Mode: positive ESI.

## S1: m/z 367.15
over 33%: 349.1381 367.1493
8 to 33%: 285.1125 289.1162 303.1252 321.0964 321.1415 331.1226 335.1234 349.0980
No confident formula. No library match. tR 3.1 min.

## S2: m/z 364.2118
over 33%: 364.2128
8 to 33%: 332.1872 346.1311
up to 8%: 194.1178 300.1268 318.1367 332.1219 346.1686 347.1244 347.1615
No confident formula. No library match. tR 3.2 min.

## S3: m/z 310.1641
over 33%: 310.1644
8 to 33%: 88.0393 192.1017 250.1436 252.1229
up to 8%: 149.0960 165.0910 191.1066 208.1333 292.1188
Low-mass fragments fit 149.0960 C10H13O+, 88.0393 C3H6NO2+. No confident formula. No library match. tR 3.0 min.

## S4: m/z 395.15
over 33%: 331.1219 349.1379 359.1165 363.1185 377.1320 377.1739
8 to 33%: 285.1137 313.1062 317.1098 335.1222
Probably not a sample metabolite as such: calcium adduct ion, CaC16H32O6Cl+. (p = 0.72). tR 2.9 min.

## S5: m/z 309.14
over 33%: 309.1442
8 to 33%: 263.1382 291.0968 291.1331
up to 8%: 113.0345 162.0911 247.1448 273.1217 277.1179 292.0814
Low-mass fragments fit 113.0345 C4H5N2O2+. No confident formula. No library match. tR 3.0 min.

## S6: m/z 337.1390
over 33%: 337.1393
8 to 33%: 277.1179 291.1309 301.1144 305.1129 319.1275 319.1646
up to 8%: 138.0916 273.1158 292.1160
Low-mass fragments fit 138.0916 C8H12NO+. No confident formula. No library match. tR 3.0 min.

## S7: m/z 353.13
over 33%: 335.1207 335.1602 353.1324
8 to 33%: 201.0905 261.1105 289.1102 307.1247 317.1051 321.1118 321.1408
Reads as metal adduct ion. (p = 0.63). tR 3.0 min.

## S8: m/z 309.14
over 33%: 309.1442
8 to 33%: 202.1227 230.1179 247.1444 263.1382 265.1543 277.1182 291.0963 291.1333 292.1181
Reads as metal adduct ion. (p = 0.69). tR 3.1 min.

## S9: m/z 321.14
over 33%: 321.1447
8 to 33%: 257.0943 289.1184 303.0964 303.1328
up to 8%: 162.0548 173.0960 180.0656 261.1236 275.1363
Probably not a sample metabolite as such: calcium adduct ion, CaC11H27N3O3S+. (p = 0.54). tR 3.2 min.

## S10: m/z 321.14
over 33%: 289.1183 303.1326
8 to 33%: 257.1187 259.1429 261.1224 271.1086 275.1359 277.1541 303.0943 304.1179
Probably not a sample metabolite as such: calcium adduct ion, CaC11H27N3O3S+. (p = 0.54). tR 3.3 min.

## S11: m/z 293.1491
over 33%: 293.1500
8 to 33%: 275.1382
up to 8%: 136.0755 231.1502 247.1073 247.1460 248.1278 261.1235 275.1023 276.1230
Low-mass fragments fit 136.0755 C8H10NO+. Often a marker: 136.0755 (tyrosine immonium); isomers are possible. No confident formula. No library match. tR 3.1 min.

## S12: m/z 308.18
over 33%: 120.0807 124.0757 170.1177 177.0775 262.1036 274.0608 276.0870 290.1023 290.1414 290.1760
Low-mass fragments fit 170.1177 C9H16NO2+, 124.0757 C7H10NO+, 120.0807 C8H10N+. Often a marker: 120.0807 (phenylalanine immonium); isomers are possible. No confident formula. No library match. tR 3.3 min.

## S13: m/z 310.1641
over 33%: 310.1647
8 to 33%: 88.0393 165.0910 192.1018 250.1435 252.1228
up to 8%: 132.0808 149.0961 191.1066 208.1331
Low-mass fragments fit 149.0961 C10H13O+, 132.0808 C9H10N+, 88.0393 C3H6NO2+. No confident formula. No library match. tR 3.1 min.

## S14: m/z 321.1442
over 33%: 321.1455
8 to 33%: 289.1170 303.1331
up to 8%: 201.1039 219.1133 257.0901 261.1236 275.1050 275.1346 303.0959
No confident formula. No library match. tR 2.9 min.

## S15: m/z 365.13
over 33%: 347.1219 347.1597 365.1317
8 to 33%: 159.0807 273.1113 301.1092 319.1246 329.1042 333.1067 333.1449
No confident formula. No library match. tR 3.2 min.

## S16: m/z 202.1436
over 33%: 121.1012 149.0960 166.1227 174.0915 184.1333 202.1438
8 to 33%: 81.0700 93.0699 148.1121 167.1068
Low-mass fragments fit 81.0700 C6H9+. No confident formula. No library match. tR 3.1 min.

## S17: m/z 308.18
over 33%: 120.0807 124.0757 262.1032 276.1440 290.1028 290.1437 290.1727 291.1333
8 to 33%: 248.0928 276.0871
Low-mass fragments fit 124.0757 C7H10NO+, 120.0807 C8H10N+. Often a marker: 120.0807 (phenylalanine immonium); isomers are possible. No confident formula. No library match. tR 2.9 min.

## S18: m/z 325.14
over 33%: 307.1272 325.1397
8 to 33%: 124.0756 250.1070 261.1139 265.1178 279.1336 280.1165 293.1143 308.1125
Low-mass fragments fit 124.0756 C7H10NO+. No confident formula. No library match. tR 3.2 min.

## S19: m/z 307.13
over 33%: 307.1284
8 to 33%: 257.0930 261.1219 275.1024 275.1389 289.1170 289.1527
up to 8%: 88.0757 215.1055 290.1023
Low-mass fragments fit 88.0757 C4H10NO+. No confident formula. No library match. tR 3.2 min.

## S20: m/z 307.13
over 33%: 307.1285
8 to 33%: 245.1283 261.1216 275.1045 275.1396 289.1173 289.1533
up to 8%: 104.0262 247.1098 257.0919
No confident formula. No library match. tR 3.1 min.

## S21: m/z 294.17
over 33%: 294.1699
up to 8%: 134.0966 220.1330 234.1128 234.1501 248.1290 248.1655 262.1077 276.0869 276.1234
Low-mass fragments fit 134.0966 C9H12N+. No confident formula. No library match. tR 2.9 min.

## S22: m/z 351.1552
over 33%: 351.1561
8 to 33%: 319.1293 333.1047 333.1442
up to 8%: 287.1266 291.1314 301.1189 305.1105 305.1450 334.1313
No confident formula. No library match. tR 3.0 min.

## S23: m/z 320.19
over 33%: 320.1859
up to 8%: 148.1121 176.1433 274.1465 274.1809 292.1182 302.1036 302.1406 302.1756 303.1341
Low-mass fragments fit 148.1121 C10H14N+. No confident formula. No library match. tR 3.2 min.

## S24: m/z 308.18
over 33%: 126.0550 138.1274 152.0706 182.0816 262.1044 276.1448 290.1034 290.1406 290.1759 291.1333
Low-mass fragments fit 138.1274 C9H16N+. No confident formula. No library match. tR 3.0 min.

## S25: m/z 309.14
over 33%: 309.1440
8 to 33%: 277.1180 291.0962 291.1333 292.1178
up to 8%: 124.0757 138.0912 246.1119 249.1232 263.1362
Probably not a sample metabolite as such: calcium adduct ion, CaC10H27N3O3S+. (p = 0.60). tR 3.2 min.

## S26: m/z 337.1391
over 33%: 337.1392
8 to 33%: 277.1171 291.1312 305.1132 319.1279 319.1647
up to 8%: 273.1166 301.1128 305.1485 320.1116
No confident formula. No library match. tR 2.9 min.

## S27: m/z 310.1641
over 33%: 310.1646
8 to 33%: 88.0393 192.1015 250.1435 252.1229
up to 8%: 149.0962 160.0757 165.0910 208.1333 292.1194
Low-mass fragments fit 149.0962 C10H13O+, 88.0393 C3H6NO2+. No confident formula. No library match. tR 2.9 min.

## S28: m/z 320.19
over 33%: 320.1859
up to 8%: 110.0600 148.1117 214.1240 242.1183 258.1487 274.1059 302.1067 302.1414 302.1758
Low-mass fragments fit 148.1117 C10H14N+, 110.0600 C6H8NO+. No confident formula. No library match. tR 2.9 min.

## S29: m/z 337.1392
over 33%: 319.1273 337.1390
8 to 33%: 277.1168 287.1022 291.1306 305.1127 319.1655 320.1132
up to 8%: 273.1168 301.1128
No confident formula. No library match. tR 3.1 min.

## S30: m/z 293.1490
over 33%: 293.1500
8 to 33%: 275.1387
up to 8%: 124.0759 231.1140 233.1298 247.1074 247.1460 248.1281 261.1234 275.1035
Low-mass fragments fit 124.0759 C7H10NO+. No confident formula. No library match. tR 3.0 min.

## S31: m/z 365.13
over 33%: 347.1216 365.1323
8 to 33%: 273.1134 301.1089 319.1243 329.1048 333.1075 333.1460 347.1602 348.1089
Reads as metal adduct ion. (p = 0.64). tR 3.0 min.

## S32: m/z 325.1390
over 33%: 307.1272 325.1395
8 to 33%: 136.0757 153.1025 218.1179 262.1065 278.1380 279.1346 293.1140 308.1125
Low-mass fragments fit 153.1025 C8H13N2O+, 136.0757 C8H10NO+. Often a marker: 136.0757 (tyrosine immonium); isomers are possible. No confident formula. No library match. tR 3.1 min.

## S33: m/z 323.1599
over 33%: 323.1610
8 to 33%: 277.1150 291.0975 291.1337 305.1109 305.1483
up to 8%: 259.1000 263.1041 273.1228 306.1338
No confident formula. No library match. tR 3.3 min.

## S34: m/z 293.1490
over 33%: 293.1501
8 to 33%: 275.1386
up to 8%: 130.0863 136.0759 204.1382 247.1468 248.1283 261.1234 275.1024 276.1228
Low-mass fragments fit 136.0759 C8H10NO+, 130.0863 C6H12NO2+. Often a marker: 136.0759 (tyrosine immonium); isomers are possible. No confident formula. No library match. tR 3.2 min.

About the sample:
Source given for the study: environmental samples
MS platform: Q Exactive
Preparation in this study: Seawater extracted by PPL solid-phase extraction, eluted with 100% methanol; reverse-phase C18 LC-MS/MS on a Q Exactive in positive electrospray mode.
Run details: material: seawater dissolved organic matter; latitude and longitude as deposited: 34.85 N, 121.42 W; extract: PPL solid-phase extraction, methanol elution; method: C18 reverse phase, positive ESI, Q Exactive
Title: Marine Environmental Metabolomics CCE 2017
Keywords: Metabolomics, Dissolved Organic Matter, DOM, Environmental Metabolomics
